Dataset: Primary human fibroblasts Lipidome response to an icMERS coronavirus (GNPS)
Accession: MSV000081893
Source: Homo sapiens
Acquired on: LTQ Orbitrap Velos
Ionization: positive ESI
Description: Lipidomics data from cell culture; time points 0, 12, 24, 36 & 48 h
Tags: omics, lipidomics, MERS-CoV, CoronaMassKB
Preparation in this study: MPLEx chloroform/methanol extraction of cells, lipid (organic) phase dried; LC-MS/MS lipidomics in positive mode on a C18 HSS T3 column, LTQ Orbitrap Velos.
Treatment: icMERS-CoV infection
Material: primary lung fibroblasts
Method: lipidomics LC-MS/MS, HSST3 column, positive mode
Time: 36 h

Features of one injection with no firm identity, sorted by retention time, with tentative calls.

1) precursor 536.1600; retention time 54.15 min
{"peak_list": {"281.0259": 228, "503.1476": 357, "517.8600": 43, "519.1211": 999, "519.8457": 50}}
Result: Likely siloxane background ion. This scan alone may not settle the call. (p = 0.93)

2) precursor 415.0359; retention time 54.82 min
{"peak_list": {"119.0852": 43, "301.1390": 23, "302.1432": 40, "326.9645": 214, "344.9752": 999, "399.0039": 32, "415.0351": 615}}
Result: Likely inorganic or metal-containing ion. (p = 0.80)

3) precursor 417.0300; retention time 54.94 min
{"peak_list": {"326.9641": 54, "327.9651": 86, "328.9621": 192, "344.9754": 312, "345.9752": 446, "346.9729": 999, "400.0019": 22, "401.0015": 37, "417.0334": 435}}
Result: Likely inorganic or metal-containing ion. (p = 0.80)

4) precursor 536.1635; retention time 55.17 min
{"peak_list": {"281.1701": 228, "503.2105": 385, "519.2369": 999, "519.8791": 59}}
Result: Likely siloxane background ion. This scan alone may not settle the call. (p = 0.93)

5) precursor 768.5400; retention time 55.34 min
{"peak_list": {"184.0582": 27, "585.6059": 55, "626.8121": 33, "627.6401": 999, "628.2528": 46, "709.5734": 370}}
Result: Tentative composition C43H77NO8P+. What was isolated is the M+2 isotope of that ion.

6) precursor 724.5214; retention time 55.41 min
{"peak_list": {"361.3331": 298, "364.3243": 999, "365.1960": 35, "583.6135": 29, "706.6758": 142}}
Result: Composition C41H75NO7P+; not identified further. This scan alone may not settle the call. (p = 0.97)

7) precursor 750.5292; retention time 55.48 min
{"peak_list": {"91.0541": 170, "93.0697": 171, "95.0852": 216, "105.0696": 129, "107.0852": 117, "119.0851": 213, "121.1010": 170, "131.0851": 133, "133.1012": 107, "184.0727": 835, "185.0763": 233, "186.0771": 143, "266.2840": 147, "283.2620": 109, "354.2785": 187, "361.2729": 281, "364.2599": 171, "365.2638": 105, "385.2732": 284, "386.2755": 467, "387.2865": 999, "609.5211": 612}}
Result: By mass alone: 133.1012 C10H13+, 131.0851 C10H11+, 121.1010 C9H13+, 119.0851 C9H11+, 107.0852 C8H11+, 105.0696 C8H9+, 95.0852 C7H11+, 93.0697 C7H9+, 91.0541 C7H7+. No formula scored well. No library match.

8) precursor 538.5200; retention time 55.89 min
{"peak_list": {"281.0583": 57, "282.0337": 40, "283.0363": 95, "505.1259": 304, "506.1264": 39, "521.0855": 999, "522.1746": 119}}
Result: Tentative composition C34H68NO3+. This scan alone may not settle the call. Some main peaks are unassigned, so the spectrum may be mixed.

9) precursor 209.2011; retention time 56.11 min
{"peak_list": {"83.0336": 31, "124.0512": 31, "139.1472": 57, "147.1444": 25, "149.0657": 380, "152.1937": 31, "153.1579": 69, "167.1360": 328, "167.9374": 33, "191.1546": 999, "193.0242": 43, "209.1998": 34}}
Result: Composition C13H25N2+; not identified further. This scan alone may not settle the call. Some main peaks are unassigned, so the spectrum may be mixed.

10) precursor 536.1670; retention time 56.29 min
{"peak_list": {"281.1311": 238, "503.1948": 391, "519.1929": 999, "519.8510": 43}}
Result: Likely siloxane background ion. This scan alone may not settle the call. (p = 0.93)

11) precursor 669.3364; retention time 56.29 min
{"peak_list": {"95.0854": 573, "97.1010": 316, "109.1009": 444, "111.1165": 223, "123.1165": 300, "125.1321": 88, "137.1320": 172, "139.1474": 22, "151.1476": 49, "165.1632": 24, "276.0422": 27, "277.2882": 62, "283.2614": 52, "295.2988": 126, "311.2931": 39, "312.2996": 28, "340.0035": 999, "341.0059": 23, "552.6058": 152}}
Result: By mass alone: 137.1320 C10H17+, 125.1321 C9H17+, 123.1165 C9H15+, 111.1165 C8H15+, 109.1009 C8H13+, 97.1010 C7H13+, 95.0854 C7H11+. No formula scored well. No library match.

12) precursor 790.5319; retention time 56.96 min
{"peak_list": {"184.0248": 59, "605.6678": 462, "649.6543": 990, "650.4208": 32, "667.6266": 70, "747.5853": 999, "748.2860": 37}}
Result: Tentative composition C43H78NNaO8P+. This scan alone may not settle the call. Some main peaks are unassigned, so the spectrum may be mixed.

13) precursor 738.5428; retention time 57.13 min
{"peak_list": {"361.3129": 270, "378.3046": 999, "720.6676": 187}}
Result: Composition C42H77NO7P+; not identified further. This scan alone may not settle the call. (p = 0.98)

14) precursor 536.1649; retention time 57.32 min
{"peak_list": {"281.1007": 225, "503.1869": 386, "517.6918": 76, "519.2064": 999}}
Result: Likely siloxane background ion. This scan alone may not settle the call. (p = 0.93)

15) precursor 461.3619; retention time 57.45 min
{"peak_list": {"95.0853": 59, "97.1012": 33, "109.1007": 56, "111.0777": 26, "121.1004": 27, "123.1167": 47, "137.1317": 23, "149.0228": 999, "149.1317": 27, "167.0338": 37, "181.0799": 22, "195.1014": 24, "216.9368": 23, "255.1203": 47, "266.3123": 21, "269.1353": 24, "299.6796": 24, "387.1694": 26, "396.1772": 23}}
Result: Likely formula C29H48O4 ([M+H]+, ion C29H49O4+). (p = 0.89).
Candidates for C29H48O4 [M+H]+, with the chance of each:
- 1-O-decyl 2-O-undecyl benzene-1,2-dicarboxylate, CCCCCCCCCCCOC(=O)c1ccccc1C(=O)OCCCCCCCCCC 0.19
- 2-henicosoxycarbonylbenzoic acid, CCCCCCCCCCCCCCCCCCCCCOC(=O)c1ccccc1C(=O)O 0.07
- 1-O-decyl 2-O-(9-methyldecyl) benzene-1,2-dicarboxylate, CCCCCCCCCCOC(=O)c1ccccc1C(=O)OCCCCCCCCC(C)C 0.03
- none of these 0.71
Assigned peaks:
- 149.0228 C8H5O3+
- 123.1167 C9H15+
- 109.1007 C8H13+
- 95.0853 C7H11+
